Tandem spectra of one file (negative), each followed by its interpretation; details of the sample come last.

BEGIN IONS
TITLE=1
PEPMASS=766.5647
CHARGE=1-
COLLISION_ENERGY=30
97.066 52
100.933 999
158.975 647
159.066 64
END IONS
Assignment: Formula: undetermined. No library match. tR 1065 s.

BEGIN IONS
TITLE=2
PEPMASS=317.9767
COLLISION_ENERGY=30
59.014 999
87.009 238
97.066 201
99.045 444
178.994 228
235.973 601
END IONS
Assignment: Formula: undetermined. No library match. The spectrum may be mixed. tR 1070 s.

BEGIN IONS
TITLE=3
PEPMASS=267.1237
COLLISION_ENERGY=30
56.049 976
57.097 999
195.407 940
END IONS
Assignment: Tentative composition C14H19O5-. This ion alone may not settle the call. The spectrum may be mixed. tR 1072 s.

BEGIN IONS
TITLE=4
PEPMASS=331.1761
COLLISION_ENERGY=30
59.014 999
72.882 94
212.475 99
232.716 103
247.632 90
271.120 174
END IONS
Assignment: Tentative composition C16H27O7-. The spectrum may be mixed. tR 1073 s.

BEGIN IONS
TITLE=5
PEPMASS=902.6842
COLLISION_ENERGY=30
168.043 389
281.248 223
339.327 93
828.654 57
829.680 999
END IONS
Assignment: Ion formula C50H97NO10P-; adduct and structure open. tR 1079 s.

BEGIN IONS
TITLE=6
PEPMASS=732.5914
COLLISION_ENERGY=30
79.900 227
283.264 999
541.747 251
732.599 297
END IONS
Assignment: Tentatively the lipid PE O-36:0 (C41H84NO7P, [M-H]-). This scan alone may not settle the call. tR 1081 s.

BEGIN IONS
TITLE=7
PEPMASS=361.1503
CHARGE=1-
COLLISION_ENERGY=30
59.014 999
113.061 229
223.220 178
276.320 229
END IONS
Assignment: Tentative composition C16H25O9-. The spectrum may be mixed. tR 1085 s.

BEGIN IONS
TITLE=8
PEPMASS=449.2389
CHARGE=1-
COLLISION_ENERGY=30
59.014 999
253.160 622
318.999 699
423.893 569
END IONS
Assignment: Tentative composition C21H37O10-. This ion alone may not settle the call. The spectrum may be mixed. tR 1085 s.

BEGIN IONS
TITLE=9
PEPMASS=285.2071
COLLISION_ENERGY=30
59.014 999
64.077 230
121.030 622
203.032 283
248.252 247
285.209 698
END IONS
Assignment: Tentative composition C16H29O4-. The spectrum may be mixed. tR 1085 s.

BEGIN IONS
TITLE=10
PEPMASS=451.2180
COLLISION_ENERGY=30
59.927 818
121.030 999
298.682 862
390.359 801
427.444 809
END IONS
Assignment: Tentative composition C20H35O11-. This ion alone may not settle the call. Much of the strong signal is not assigned to this ion. tR 1097 s.

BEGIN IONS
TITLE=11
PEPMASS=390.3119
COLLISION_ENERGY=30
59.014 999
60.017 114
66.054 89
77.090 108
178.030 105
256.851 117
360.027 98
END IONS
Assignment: Ranked ion formulas (unconfirmed): C23H40N3O2- (score 0.33, explains 45%). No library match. tR 1100 s.

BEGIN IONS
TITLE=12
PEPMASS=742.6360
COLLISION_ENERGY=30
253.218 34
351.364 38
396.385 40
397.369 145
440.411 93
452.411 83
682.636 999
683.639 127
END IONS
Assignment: Ranked ion formulas (unconfirmed): C47H84NO5- (score 0.51, explains 75%). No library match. tR 1102 s.

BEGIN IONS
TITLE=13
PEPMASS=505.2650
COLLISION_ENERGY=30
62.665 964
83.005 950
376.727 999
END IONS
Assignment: Tentative composition C24H41O11-. This ion alone may not settle the call. Much of the strong signal is not assigned to this ion. tR 1125 s.

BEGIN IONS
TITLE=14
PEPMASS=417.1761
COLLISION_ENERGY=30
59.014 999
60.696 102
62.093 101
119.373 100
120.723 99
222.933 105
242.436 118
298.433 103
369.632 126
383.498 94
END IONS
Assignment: Tentative composition C19H29O10-. The spectrum may be mixed. tR 1128 s.

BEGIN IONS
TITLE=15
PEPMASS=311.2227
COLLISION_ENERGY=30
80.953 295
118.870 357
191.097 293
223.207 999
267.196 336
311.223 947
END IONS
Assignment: Tentative composition C18H31O4-. The spectrum may be mixed. tR 1136 s.

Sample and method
Sample origin: Caenorhabditis elegans
Instrument: Thermo Orbitrap ID-X Tribrid
Genotype: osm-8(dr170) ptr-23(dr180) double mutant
Medium: NGM plates with OP50, 51 mM NaCl
Material: whole worms (day 1 adults)
Method: negative mode lipidomics, C18
Time: day 1 adult
Run details: sample source: C.Elegans tissue
Study: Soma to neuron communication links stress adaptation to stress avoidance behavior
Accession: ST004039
